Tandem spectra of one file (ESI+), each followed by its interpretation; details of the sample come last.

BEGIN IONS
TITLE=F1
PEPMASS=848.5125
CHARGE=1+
105.070 999 C8H9+
225.127 621 C16H17O+
133.085 616
147.080 566 C10H11O+
121.064 214 C8H9O+
149.096 195 C10H13O+
131.085 149 C10H11+
177.112 124
249.127 90 C18H17O+
251.142 77 C18H19O+
269.153 65 C18H21O2+
223.111 65 C16H15O+
373.215 49 C26H29O2+
117.091 45 C6H13O2+
181.101 44 C14H13+
131.070 44 C6H11O3+
103.054 30
165.090 27
END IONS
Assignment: Tentative composition C46H74NO13+. Elutes at 749 s.

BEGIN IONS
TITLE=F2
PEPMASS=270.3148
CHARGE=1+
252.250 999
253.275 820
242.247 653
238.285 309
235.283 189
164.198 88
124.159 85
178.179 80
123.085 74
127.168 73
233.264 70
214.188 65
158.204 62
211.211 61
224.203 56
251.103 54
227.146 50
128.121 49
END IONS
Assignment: Tentative composition C18H40N+. Some main peaks are unassigned, so the spectrum may be mixed. Elutes at 741 s.

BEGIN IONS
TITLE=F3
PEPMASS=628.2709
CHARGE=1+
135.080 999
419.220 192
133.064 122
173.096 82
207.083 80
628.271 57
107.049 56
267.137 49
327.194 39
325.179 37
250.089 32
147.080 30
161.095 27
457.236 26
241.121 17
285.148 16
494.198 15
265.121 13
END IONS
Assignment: Low-mass fragments fit 135.080 C9H11O+, 107.049 C7H7O+. Formula: undetermined. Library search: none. Elutes at 753 s.

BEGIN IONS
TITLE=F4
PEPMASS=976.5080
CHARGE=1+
187.096 999 C9H15O4+
241.143 499 C13H21O4+
373.184 348 C18H29O8+
201.111 337 C10H17O4+
387.200 250 C19H31O8+
111.044 237 C6H7O2+
183.101 169 C10H15O3+
169.085 164 C9H13O3+
129.054 144 C6H9O3+
427.231 117 C22H35O8+
227.127 109 C12H19O4+
255.158 90 C14H23O4+
573.289 79 C28H45O12+
101.059 55 C5H9O2+
559.273 45 C27H43O12+
441.247 42 C23H37O8+
245.137 33
501.231 30
END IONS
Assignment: Tentative composition C47H78NO20+. Elutes at 758 s.

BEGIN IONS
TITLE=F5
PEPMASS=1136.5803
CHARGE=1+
873.507 999
1059.639 633
673.402 624
687.429 504 C36H63O12+
487.263 433 C35H35O2+
859.512 415
1001.556 200
301.153 189
501.353 167
287.090 150 C16H15O5+
1119.659 118
473.251 111 C27H37O7+
815.525 79 C47H75O11+
659.369 72
801.514 70 C46H73O11+
987.569 48
427.273 40
615.403 30
END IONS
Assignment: Tentative composition C54H90NO24+. Elutes at 747 s.

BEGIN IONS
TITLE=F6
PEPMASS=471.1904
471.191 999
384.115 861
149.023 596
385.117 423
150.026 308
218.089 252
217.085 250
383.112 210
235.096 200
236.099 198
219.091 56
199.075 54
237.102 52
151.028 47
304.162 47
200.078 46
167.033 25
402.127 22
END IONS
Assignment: Ranked ion formulas (unconfirmed): C25H28FN2O6+, score 0.23. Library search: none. Elutes at 728 s.

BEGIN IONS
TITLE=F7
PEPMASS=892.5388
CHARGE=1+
105.070 999 C8H9+
225.127 594 C16H17O+
133.086 577
147.080 564 C10H11O+
149.096 188 C10H13O+
121.064 185 C8H9O+
131.085 158 C10H11+
177.112 110
249.127 94 C18H17O+
251.142 85 C18H19O+
223.111 62 C16H15O+
373.215 58 C26H29O2+
269.153 53 C18H21O2+
131.070 44 C6H11O3+
181.101 41 C14H13+
171.101 36
101.060 35
115.075 33
END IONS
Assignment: Tentative composition C48H78NO14+. Elutes at 741 s.
Possible structures for C48H74O14 [M+NH4]+ (probability): CC(c1ccccc1)c1ccc(OCCOCCOCCOCCOCCOCCOCCOCCOCCOCCOCCOCCOCCO)c(C(C)c2ccccc2)c1: 0.12 | none of these: 0.88

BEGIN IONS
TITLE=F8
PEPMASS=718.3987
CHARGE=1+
115.075 999 C6H11O2+
183.101 904 C10H15O3+
255.158 842 C14H23O4+
241.143 718 C13H21O4+
201.112 514 C10H17O4+
301.164 509 C15H25O6+
101.060 507 C5H9O2+
187.096 506 C9H15O4+
111.044 377 C6H7O2+
129.054 356 C6H9O3+
315.179 191 C16H27O6+
387.201 159 C19H31O8+
169.086 104 C9H13O3+
441.247 102 C23H37O8+
147.065 50 C6H11O4+
501.268 43 C25H41O10+
401.215 24
455.263 23
END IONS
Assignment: Tentative composition C35H60NO14+. Elutes at 748 s.
Possible structures for C35H56O14 [M+NH4]+ (probability): O=C1CCCCOC(=O)CCCCC(=O)OCCCCOC(=O)CCCCC(=O)OCCCCOC(=O)CCCCC(=O)OCCCCO1 (in silico): 0.09 | CCC1CC(=O)OC(CC)CC(=O)OC(CC)CC(=O)OC(CC)CC(=O)OC(CC)CC(=O)OC(CC)CC(=O)OC(CC)CC(=O)O1: 0.05 | none of these: 0.86

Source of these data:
Species: Homo sapiens
MS platform: LTQ Orbitrap Velos
Study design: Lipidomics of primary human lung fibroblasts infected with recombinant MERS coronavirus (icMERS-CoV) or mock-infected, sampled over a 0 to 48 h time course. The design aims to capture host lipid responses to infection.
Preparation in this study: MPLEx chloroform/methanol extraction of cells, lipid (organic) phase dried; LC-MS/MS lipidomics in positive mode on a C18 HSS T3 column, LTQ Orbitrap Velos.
Material: primary lung fibroblasts
Treatment: icMERS-CoV infection
Method: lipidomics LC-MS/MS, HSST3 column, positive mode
Time: 0 h
Study: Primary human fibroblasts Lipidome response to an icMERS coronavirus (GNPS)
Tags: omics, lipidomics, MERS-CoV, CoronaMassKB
